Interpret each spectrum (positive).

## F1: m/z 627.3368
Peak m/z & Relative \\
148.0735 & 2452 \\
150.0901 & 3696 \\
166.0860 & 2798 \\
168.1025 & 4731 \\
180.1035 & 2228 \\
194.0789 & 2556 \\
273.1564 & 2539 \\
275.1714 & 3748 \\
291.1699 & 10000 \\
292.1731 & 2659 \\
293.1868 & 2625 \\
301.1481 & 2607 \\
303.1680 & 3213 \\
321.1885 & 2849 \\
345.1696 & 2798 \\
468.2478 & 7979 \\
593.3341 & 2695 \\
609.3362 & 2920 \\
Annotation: Ion C33H47N4O8+, likely [M+H]+ of C33H46N4O8; structure open. Likely class: Tetrapyrroles and derivatives. This scan alone may not settle the call. (p = 0.87). RT 6.0 min.
Annotated peaks: 468.2478 C26H34N3O5+ | 293.1868 C16H25N2O3+ | 291.1699 C16H23N2O3+ | 275.1714 C11H23N4O4+ | 273.1564 C11H21N4O4+ | 168.1025 C9H14NO2+ | 166.0860 C9H12NO2+ | 150.0901 C7H10N4+•

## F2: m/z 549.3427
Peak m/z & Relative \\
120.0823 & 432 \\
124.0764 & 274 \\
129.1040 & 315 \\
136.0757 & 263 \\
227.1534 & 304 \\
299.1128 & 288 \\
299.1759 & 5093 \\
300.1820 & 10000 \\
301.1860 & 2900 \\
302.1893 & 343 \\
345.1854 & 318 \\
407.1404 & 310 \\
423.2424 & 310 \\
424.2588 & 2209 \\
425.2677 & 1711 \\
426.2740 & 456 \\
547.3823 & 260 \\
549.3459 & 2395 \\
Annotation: Ion C32H45N4O4+, likely [M+H]+ of C32H44N4O4; structure open. This scan alone may not settle the call. (p = 0.78). RT 6.0 min.
Annotated peaks: 549.3459 precursor | 425.2677 C27H37O4+ | 424.2588 C25H34N3O3+ | 300.1820 C18H24N2O2+• | 299.1759 C18H23N2O2+

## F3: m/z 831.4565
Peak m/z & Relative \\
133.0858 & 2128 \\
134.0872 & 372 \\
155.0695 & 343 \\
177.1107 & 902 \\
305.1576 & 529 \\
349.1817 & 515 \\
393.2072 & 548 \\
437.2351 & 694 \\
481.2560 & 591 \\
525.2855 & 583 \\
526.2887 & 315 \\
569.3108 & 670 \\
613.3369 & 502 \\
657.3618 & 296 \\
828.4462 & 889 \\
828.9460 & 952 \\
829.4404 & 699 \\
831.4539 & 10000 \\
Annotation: No annotation. RT 5.3 min.

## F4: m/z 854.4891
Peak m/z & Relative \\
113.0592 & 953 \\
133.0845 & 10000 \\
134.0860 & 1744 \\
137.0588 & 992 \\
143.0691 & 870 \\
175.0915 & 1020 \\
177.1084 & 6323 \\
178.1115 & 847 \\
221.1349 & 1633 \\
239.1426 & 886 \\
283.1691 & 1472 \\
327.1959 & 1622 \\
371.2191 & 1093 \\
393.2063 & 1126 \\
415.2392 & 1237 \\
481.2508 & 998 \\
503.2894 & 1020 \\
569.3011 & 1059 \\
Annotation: Best ion formula, uncertain: C44H72NO15+. RT 5.6 min.

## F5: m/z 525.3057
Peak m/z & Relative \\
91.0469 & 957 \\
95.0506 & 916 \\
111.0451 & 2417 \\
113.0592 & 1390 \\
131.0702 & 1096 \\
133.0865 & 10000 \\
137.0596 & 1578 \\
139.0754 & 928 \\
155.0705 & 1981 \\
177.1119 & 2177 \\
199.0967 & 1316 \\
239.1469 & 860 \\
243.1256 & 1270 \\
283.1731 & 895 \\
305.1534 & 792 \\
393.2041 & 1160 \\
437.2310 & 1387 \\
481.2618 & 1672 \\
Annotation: Low-mass fragments fit 133.0865 C6H13O3+, 111.0451 C6H7O2+. Commonly read as 133.0865 (polyethylene glycol unit), though other structures fit. RT 5.2 min.

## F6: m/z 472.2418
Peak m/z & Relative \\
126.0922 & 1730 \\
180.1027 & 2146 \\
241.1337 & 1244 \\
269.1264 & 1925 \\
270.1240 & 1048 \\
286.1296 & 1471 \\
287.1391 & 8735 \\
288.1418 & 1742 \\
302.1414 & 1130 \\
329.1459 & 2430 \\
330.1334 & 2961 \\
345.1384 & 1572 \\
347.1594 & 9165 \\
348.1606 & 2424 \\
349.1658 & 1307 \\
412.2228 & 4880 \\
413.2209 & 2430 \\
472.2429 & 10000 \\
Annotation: Ion C25H34N3O6+, likely [M+H]+ of C25H33N3O6; structure open. Likely class: Tetrapyrroles and derivatives. (p = 0.87). RT 5.8 min.
Annotated peaks: 472.2429 precursor | 413.2209 C24H31NO5+• | 412.2228 C23H30N3O4+ (loss of C2H4O2) | 347.1594 C18H23N2O5+ | 345.1384 C22H19NO3+• | 330.1334 C18H20NO5+ | 287.1391 C16H19N2O3+ | 286.1296 C13H20NO6+ | 270.1240 C15H16N3O2+ | 269.1264 C13H19NO5+• | 241.1337 C15H17N2O+ | 180.1027 C10H14NO2+ | 126.0922 C7H12NO+

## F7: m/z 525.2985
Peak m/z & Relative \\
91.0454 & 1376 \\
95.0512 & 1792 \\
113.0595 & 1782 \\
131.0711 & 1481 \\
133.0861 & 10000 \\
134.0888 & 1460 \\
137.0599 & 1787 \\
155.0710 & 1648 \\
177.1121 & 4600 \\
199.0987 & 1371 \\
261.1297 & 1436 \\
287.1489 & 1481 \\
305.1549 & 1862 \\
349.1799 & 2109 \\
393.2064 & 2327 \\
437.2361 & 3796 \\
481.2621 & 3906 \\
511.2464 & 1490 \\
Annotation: Low-mass fragments fit 155.0710 C8H11O3+, 131.0711 C6H11O3+. Tentative formulas, best first: C27H45N2O6S+ (score 0.24, explains 83%). RT 5.2 min.

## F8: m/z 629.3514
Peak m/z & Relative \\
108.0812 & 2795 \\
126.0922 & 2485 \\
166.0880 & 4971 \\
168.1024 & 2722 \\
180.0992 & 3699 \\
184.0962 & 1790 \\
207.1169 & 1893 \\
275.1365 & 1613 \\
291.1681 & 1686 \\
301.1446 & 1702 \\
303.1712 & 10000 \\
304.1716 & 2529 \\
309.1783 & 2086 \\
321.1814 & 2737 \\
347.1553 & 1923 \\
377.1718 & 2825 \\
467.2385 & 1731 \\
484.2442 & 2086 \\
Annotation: Low-mass fragments fit 126.0922 C7H12NO+, 108.0812 C7H10N+. RT 5.9 min.

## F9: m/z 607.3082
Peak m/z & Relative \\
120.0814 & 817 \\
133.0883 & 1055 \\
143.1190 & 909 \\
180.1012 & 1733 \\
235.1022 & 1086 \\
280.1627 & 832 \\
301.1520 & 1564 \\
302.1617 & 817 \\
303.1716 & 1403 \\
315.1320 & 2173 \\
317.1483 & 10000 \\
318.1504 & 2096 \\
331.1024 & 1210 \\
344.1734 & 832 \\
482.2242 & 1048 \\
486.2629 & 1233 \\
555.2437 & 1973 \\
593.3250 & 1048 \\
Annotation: Ion C33H43N4O7+, likely [M+H]+ of C33H42N4O7; structure open. This scan alone may not settle the call. (p = 0.72). RT 5.7 min.
Annotated peaks: 331.1024 C15H15N4O5+ | 317.1483 C17H21N2O4+ | 303.1716 C17H23N2O3+ | 302.1617 C14H24NO6+ | 301.1520 C12H21N4O5+ | 235.1022 C7H15N4O5+ | 180.1012 C10H14NO2+ | 143.1190 C7H15N2O+ | 120.0814 C8H10N+

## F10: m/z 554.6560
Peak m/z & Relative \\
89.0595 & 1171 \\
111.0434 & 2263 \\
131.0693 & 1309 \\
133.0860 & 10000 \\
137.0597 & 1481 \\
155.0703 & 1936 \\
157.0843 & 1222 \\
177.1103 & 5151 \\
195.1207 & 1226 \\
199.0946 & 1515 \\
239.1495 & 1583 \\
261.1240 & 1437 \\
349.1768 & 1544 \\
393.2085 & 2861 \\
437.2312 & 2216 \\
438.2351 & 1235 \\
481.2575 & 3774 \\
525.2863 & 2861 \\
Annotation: Low-mass fragments fit 89.0595 C4H9O2+. RT 5.3 min.

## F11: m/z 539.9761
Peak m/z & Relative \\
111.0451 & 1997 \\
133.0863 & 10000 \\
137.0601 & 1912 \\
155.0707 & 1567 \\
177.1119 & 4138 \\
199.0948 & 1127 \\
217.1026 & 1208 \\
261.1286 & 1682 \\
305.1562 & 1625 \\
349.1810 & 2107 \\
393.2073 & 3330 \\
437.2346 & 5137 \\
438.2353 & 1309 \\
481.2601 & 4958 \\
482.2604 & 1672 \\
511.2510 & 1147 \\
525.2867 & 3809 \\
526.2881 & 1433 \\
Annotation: Low-mass fragments fit 111.0451 C6H7O2+. RT 5.3 min.

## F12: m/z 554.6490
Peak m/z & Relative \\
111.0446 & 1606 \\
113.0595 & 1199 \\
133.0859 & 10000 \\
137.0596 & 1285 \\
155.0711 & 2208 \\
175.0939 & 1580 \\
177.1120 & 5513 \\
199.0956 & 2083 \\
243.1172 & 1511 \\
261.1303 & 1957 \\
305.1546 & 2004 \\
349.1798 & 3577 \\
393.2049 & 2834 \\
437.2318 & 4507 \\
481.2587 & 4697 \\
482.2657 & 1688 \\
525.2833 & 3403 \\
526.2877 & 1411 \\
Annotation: Low-mass fragments fit 155.0711 C8H11O3+, 111.0446 C6H7O2+. RT 5.3 min.

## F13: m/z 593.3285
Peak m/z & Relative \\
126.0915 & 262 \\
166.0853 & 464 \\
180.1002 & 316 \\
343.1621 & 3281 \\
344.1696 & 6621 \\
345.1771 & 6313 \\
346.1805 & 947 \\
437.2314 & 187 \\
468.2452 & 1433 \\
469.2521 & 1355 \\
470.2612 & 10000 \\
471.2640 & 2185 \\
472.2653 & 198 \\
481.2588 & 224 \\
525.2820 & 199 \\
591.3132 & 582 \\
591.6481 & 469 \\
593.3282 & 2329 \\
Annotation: Ion C33H45N4O6+, likely [M+H]+ of C33H44N4O6; structure open. Likely class: Tetrapyrroles and derivatives. (p = 0.99). RT 5.4 min.
Chance of each structure for C33H44N4O6 [M+H]+: Urobilinogen, CCC1=C(C)C(Cc2[nH]c(Cc3[nH]c(CC4NC(=O)C(C)=C4CC)c(C)c3CCC(=O)O)c(CCC(=O)O)c2C)NC1=O: 0.49 | CCC1=C(C)C(Cc2[nH]c(Cc3[nH]c(CC4NC(=O)C(CC)=C4C)c(C)c3CCC(=O)O)c(CCC(=O)O)c2C)NC1=O: 0.03 | CCC=C(C)C(Cc1[nH]c(C=C2N=C(CC3NC(=O)C(C)=C3CC)C(C)=C2CCC(=O)O)c(CCC(=O)O)c1C)NC=O: 0.03 | none of these: 0.45
Annotated peaks: 593.3282 precursor | 469.2521 C30H33N2O3+ | 345.1771 C14H25N4O6+ | 344.1696 C14H24N4O6+• | 343.1621 C14H23N4O6+

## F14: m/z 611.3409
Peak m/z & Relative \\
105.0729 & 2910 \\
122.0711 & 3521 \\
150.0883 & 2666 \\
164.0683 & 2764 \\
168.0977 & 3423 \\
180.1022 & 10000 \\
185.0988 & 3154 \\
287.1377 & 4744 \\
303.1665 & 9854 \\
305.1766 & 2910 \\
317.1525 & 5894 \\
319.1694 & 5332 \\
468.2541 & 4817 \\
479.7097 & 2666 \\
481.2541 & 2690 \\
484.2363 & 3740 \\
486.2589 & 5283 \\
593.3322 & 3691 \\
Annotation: Best ion formula, uncertain: C33H47N4O7+. This spectrum alone may not be enough to confirm it. (p = 0.50). RT 5.8 min.
Annotated peaks: 593.3322 C33H45N4O6+ (loss of H2O) | 486.2589 C26H36N3O6+ | 481.2541 C27H35N3O5+• | 468.2541 C31H34NO3+ | 319.1694 C22H23O2+ | 303.1665 C12H23N4O5+ | 287.1377 C16H19N2O3+ | 180.1022 C10H14NO2+ | 168.0977 C4H14N3O4+ | 150.0883 C4H12N3O3+ | 122.0711 C6H8N3+

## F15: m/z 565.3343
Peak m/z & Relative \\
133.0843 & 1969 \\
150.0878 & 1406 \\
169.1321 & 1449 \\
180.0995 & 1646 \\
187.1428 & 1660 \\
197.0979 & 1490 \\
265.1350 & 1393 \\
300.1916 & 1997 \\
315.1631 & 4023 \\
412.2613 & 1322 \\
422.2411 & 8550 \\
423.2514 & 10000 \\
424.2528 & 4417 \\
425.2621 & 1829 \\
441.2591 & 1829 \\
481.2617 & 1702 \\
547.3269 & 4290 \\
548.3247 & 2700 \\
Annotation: Precursor loses H2O to 547.3269. RT 5.7 min.

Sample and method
Species: Homo sapiens
Instrument: maXis
Study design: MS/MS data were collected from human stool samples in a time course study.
Material: stool
Method: maXis instrument, MS/MS
Data set: Human Stool Study from Human Stool
Accession: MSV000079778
